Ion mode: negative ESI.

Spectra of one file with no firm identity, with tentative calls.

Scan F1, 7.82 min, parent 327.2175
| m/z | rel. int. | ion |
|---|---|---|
| 327.219 | 100 | C18H31O5- precursor |
| 301.203 | 3 | C16H29O5- |
| 302.207 | 1 |  |
Interpretation: A weak lead: FA 18:2;O3, C18H32O5, [M-H]-. This scan alone may not settle the call.

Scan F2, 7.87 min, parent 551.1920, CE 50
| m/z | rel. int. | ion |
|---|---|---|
| 551.192 | 100 | C30H31O10- precursor |
| 163.040 | 61 | C9H7O3- |
| 119.050 | 32 | C8H7O- |
| 145.030 | 8 | C9H5O2- |
| 179.072 | 8 | C10H11O3- |
| 164.045 | 8 |  |
| 371.113 | 5 | C20H19O7- |
| 146.038 | 5 |  |
Interpretation: Ion C30H31O10-, likely [M-H]- of C30H32O10; structure open.

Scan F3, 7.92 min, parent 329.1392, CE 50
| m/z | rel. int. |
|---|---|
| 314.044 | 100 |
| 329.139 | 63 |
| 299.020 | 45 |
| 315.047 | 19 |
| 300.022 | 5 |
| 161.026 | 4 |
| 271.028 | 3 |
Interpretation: The ion is C19H21O5-. This scan alone may not settle the call. Much of the strong signal is not assigned to this ion.

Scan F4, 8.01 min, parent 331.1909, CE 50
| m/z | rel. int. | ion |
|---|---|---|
| 331.191 | 100 | C20H27O4- precursor |
| 255.175 | 16 | C18H23O- |
| 256.179 | 2 |  |
| 239.179 | 1 |  |
| 227.145 | 1 | C16H19O- |
| 256.191 | 1 |  |
| 57.034 | 1 |  |
| 213.163 | 1 |  |
Interpretation: Ion formula probably C20H27O4-.

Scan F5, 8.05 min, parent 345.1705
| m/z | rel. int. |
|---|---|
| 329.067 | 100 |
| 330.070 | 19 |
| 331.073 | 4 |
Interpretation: Ion formula probably C20H25O5-. Much of the strong signal is not assigned to this ion.

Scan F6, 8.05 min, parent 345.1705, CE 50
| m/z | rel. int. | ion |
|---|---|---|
| 243.139 | 100 | C16H19O2- |
| 283.170 | 85 | C19H23O2- |
| 345.170 | 75 | C20H25O5- precursor |
| 244.144 | 13 |  |
| 284.173 | 13 |  |
| 171.117 | 6 |  |
Interpretation: Ion C20H25O5-, likely [M-H]- of C20H26O5; structure open. Class: Prenol lipids.

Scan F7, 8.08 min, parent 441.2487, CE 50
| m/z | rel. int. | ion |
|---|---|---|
| 399.239 | 100 | C21H35O7- |
| 400.242 | 24 |  |
| 441.250 | 14 | C23H37O8- precursor |
| 59.014 | 11 | C2H3O2- |
| 161.046 | 7 | C6H9O5- |
Interpretation: Ion C23H37O8-, likely [M-H]- of C23H38O8; structure open.
Candidates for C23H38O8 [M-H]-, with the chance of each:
- C=C(C(=O)O)C1CCC(C)(O)C2CCC(C)(O2)C(OC(C)=O)CCC(C)(OC)C(O)C1 0.14
- not listed 0.86

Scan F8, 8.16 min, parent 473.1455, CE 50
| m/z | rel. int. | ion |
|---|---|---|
| 473.147 | 100 | C24H25O10- precursor |
| 223.061 | 12 | C11H11O5- |
| 193.050 | 7 | C10H9O4- |
| 164.048 | 7 | C9H8O3-• |
| 134.037 | 7 | C8H6O2-• |
| 205.052 | 6 |  |
| 458.120 | 6 |  |
| 176.046 | 6 |  |
| 175.042 | 5 |  |
Interpretation: Ion formula probably C24H25O10-.
Candidates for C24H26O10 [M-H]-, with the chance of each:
- COc1cc(C=CC(=O)OCC(O)C(O)COC(=O)C=Cc2ccc(O)c(OC)c2)ccc1O 0.14
- not listed 0.86

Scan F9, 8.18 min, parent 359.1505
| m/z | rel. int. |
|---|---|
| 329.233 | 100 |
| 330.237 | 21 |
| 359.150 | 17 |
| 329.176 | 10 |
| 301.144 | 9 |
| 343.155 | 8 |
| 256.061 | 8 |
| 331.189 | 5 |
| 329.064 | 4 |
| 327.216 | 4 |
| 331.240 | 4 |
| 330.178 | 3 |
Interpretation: The ion is C20H23O6-. This scan alone may not settle the call. Much of the strong signal is not assigned to this ion.

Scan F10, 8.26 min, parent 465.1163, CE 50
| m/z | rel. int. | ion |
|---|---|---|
| 465.117 | 100 | C23H22NaO9- precursor |
| 450.093 | 21 | C22H19NaO9-• |
| 175.039 | 10 | C10H7O3- |
| 200.010 | 10 | C9H5NaO4-• |
| 160.015 | 8 | C7H5NaO3-• |
| 156.020 | 5 | C8H5NaO2-• |
| 234.054 | 4 | C12H10O5-• |
| 215.033 | 3 | C10H8NaO4- |
| 235.057 | 3 |  |
| 160.055 | 2 |  |
| 249.075 | 2 | C11H14NaO5- |
| 113.024 | 1 | C5H5O3- |
| 250.080 | 1 |  |
| 69.034 | 1 | C4H5O- |
| 451.091 | 1 |  |
| 451.103 | 1 |  |
| 435.069 | 1 | C21H16NaO9- |
| 176.044 | 1 |  |
| 161.026 | 1 |  |
| 147.044 | 1 |  |
| 450.119 | 1 |  |
Interpretation: Likely Diferuloyl glycerol, COc1cc(C=CC(=O)OCC(O)COC(=O)C=Cc2ccc(O)c(OC)c2)ccc1O or a close isomer (C23H24O9, [M+Na-2H]-). This ion alone may not settle the call.

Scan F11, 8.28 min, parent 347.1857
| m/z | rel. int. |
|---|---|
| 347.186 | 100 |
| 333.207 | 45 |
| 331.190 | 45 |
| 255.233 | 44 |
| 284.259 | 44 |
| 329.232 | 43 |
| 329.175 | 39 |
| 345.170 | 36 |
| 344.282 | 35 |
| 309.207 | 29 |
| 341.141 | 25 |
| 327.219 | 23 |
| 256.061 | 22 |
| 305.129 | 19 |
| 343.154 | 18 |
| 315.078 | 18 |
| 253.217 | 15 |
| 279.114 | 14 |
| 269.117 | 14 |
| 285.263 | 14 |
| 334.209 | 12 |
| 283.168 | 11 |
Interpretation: Ion formula probably C20H27O5-. This scan alone may not settle the call. Much of the strong signal is not assigned to this ion.

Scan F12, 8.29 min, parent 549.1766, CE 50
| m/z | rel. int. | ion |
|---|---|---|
| 353.103 | 100 | C20H17O6- |
| 195.066 | 25 | C10H11O4- |
| 354.106 | 21 |  |
| 180.043 | 13 | C9H8O4-• |
| 309.113 | 12 | C19H17O4- |
| 279.066 | 4 | C17H11O4- |
| 549.176 | 4 | C30H29O10- precursor |
Interpretation: Ion formula probably C30H29O10-.

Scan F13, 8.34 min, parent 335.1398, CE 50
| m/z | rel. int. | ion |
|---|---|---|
| 335.140 | 100 | C20H19N2O3- precursor |
| 320.116 | 54 | C19H16N2O3-• |
| 148.053 | 33 | C9H8O2-• |
| 178.051 | 22 | C9H8NO3- |
| 191.059 | 19 | C10H9NO3-• |
| 149.060 | 16 | C9H9O2- |
| 321.119 | 10 |  |
| 190.050 | 9 | C10H8NO3- |
| 135.045 | 8 | C8H7O2- |
| 159.094 | 7 | C10H11N2- |
| 175.040 | 5 | C10H7O3- |
| 147.045 | 4 | C9H7O2- |
| 134.038 | 4 |  |
| 156.070 | 3 |  |
| 192.064 | 2 |  |
Interpretation: Tentatively COc1cc(C=CC(=O)NCCc2c[nH]c3ccccc23)ccc1O (C20H20N2O3, [M-H]-). Class: Phenols.
Candidates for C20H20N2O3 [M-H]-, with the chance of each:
- COc1cc(C=CC(=O)NCCc2c[nH]c3ccccc23)ccc1O 0.65
- COc1cc(C=CC(=O)NCCc2cc3ccccc3[nH]2)ccc1O 0.03
- not listed 0.32

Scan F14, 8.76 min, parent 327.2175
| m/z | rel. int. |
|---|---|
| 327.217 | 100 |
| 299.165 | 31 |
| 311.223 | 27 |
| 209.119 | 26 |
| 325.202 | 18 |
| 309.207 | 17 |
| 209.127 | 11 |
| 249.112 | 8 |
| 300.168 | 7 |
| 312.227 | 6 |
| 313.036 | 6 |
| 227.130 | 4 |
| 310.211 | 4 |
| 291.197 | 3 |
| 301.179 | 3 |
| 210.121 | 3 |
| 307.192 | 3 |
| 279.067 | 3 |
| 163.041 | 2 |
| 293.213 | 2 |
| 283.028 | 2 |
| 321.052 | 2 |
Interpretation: Ion C18H31O5-, likely [M-H]- of C18H32O5; structure open.

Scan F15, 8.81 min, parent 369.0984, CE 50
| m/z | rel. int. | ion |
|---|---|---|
| 354.074 | 100 | C19H14O7-• |
| 369.098 | 60 | C20H17O7- precursor |
| 339.051 | 43 | C18H11O7- |
| 355.078 | 13 |  |
| 252.044 | 6 |  |
| 340.053 | 4 |  |
| 311.058 | 4 |  |
Interpretation: Ion C20H17O7-, likely [M-H]- of C20H18O7; structure open. This scan alone may not settle the call.
Candidates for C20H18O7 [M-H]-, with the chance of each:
- Gancaonin P, CC(C)=CCc1c(O)cc2oc(-c3ccc(O)c(O)c3)c(O)c(=O)c2c1O 0.23
- not listed 0.77

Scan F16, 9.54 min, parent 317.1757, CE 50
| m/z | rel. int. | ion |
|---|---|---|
| 243.175 | 100 | C17H23O- |
| 317.176 | 22 | C19H25O4- precursor |
| 244.179 | 16 |  |
| 228.152 | 6 |  |
Interpretation: Ion C19H25O4-, likely [M-H]- of C19H26O4; structure open.

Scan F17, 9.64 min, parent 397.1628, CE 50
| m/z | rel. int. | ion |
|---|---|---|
| 329.176 | 100 | C20H25O4- |
| 397.161 | 29 | C21H26NaO6- precursor |
| 330.177 | 27 |  |
| 284.062 | 9 |  |
| 330.168 | 4 |  |
Interpretation: Ion C21H26NaO6-, likely [M-H+HCOONa]- of C20H26O4; structure open. This ion alone may not settle the call.

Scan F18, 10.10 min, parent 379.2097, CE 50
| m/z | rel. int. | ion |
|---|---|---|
| 311.223 | 100 | C18H31O4- |
| 315.194 | 57 | C18H28NaO3- |
| 293.212 | 54 | C18H29O3- |
| 379.210 | 25 | C19H32NaO6- precursor |
| 312.226 | 13 |  |
| 173.082 | 13 | C8H13O4- |
| 294.216 | 11 |  |
| 195.064 | 10 | C8H12NaO4- |
| 316.198 | 8 |  |
| 143.071 | 7 | C7H11O3- |
| 275.201 | 6 | C18H27O2- |
Interpretation: Ion formula probably C19H32NaO6-. This ion alone may not settle the call.

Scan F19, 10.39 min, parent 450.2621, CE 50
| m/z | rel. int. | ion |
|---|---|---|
| 253.217 | 100 | C16H29O2- |
| 450.262 | 31 | C21H41NO7P- precursor |
| 254.220 | 10 |  |
Interpretation: A weak lead: LPE 16:1, C21H42NO7P, [M-H]-.

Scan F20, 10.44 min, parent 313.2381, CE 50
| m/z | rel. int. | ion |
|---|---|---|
| 313.239 | 100 | C18H33O4- precursor |
| 295.228 | 12 | C18H31O3- |
| 143.071 | 7 | C7H11O3- |
Interpretation: A weak lead: FA 18:1;O2, C18H34O4, [M-H]-. This scan alone may not settle the call.

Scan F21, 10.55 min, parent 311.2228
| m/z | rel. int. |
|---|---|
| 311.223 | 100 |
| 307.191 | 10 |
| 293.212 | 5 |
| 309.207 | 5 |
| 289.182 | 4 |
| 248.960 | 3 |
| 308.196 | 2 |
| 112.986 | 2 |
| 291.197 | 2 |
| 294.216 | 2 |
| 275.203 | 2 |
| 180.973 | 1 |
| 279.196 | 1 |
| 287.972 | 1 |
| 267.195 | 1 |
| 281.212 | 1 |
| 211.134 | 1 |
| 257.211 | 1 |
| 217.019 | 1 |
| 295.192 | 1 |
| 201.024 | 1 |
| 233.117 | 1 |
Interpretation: Ion C18H31O4-, likely [M-H]- of C18H32O4; structure open.

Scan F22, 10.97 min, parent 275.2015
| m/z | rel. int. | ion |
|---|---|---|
| 235.170 | 100 | C15H23O2- |
| 236.174 | 18 |  |
Interpretation: Ion formula probably C18H27O2-. Possibly formed in the source.
